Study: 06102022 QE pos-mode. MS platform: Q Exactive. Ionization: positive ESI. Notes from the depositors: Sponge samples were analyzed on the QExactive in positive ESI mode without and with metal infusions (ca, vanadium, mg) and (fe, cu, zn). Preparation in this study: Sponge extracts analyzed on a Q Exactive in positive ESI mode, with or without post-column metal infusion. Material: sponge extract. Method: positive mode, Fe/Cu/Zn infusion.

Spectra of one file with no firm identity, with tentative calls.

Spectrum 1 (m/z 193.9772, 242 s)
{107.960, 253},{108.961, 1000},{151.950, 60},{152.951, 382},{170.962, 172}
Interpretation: Likely inorganic or metal-containing ion. Estimated probability 0.80.

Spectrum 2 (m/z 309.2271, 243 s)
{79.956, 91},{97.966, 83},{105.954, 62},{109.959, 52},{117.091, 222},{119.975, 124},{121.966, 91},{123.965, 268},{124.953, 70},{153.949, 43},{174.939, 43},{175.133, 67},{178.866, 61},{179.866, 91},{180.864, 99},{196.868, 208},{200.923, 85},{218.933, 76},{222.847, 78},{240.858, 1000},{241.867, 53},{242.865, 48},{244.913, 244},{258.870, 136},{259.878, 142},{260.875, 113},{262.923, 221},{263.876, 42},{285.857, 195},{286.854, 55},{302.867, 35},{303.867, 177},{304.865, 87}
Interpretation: Tentative composition C15H33O6+. A better scan would help confirm this. Much of the strong signal is not assigned to this ion.

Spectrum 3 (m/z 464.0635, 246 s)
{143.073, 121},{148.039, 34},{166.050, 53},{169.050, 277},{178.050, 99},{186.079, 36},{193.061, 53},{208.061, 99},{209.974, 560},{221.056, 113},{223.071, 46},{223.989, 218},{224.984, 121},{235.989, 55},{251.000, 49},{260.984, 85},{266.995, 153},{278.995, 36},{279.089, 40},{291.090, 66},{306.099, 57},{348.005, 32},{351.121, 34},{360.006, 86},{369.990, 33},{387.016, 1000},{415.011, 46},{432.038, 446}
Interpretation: Precursor loses CH4O to 432.038.

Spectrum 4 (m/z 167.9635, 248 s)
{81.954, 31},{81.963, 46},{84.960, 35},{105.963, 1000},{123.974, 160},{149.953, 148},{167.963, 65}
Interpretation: Likely inorganic or metal-containing ion. Estimated probability 0.80.

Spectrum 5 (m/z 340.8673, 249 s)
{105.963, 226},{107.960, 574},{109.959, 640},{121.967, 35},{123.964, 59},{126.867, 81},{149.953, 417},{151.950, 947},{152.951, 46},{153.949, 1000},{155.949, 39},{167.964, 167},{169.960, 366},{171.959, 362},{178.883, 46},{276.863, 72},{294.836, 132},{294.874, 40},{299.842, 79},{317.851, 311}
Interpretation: Likely inorganic or metal-containing ion. Estimated probability 0.80.

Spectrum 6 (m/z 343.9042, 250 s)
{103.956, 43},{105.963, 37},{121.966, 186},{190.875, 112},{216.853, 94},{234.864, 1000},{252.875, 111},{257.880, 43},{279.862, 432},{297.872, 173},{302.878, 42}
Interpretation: Likely inorganic or metal-containing ion. Estimated probability 0.80.

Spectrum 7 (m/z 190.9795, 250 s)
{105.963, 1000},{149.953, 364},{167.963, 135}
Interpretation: Likely inorganic or metal-containing ion. Estimated probability 0.80.

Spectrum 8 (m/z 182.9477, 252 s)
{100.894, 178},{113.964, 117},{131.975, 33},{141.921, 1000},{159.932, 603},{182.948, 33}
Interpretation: Likely inorganic or metal-containing ion. Estimated probability 0.80.

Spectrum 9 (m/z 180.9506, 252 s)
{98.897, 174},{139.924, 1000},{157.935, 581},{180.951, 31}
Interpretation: Likely inorganic or metal-containing ion. Estimated probability 0.80.

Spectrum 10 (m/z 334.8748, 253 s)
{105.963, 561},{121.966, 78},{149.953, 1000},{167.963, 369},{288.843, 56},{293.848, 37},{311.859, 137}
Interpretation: Likely inorganic or metal-containing ion. Estimated probability 0.80.

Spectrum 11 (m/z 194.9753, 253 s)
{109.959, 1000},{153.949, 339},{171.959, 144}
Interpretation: Likely inorganic or metal-containing ion. Estimated probability 0.80.

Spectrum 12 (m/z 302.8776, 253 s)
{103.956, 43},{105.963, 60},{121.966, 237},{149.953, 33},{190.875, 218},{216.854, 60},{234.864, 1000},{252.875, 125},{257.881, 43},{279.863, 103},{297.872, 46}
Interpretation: Likely inorganic or metal-containing ion. Estimated probability 0.80.

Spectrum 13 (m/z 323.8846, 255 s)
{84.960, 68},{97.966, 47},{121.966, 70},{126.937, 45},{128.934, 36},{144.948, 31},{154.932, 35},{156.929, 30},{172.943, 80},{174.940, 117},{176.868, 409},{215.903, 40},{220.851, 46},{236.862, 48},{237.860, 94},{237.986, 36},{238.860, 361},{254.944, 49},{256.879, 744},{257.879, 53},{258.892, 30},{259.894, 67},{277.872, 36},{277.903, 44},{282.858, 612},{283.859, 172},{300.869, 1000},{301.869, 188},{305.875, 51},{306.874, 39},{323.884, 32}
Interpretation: Likely inorganic or metal-containing ion. Estimated probability 0.80.

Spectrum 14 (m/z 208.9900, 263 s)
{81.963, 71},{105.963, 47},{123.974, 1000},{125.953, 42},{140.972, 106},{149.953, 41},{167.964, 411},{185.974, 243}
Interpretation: Likely inorganic or metal-containing ion. Estimated probability 0.80.

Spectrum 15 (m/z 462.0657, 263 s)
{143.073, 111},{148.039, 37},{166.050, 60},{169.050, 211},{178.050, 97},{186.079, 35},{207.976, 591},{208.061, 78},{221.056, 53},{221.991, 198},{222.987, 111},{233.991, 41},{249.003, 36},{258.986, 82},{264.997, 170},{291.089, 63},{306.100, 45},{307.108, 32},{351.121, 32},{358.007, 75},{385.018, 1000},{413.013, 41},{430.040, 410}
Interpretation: Likely formula C20H20BrN3O5 ([M+H]+, ion C20H21BrN3O5+). Estimated probability 0.89.
Annotated peaks: 143.073 C10H9N+• | 166.050 C8H8NO3+ | 169.050 C8H9O4+ | 178.050 C9H8NO3+ | 207.976 C9H7BrN+ | 208.061 C10H10NO4+ | 221.056 C10H9N2O4+ | 221.991 C10H9BrN+ | 222.987 C9H8BrN2+ | 233.991 C11H9BrN+ | 258.986 C12H8BrN2+ | 264.997 C11H10BrN2O+ (C9H11NO4 lost) | 358.007 C17H13BrNO3+ (C3H8N2O2 lost) | 385.018 C18H14BrN2O3+ (C2H7NO2 lost) | 413.013 C19H14BrN2O4+ (CH7NO lost) | 430.040 C19H17BrN3O4+ (CH4O lost)

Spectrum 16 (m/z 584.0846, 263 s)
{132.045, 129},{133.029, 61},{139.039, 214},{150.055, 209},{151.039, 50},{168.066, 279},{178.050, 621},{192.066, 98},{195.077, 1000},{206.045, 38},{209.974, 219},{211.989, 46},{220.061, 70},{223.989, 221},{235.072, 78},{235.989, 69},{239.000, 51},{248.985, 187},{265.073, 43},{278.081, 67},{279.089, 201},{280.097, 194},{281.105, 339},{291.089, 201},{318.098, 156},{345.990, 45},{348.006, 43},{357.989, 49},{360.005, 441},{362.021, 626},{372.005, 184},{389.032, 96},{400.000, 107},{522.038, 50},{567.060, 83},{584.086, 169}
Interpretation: Likely formula C27H24BrN3O7 ([M+H]+, ion C27H25BrN3O7+). The selected precursor is its M+2 isotope peak. Estimated probability 0.70.
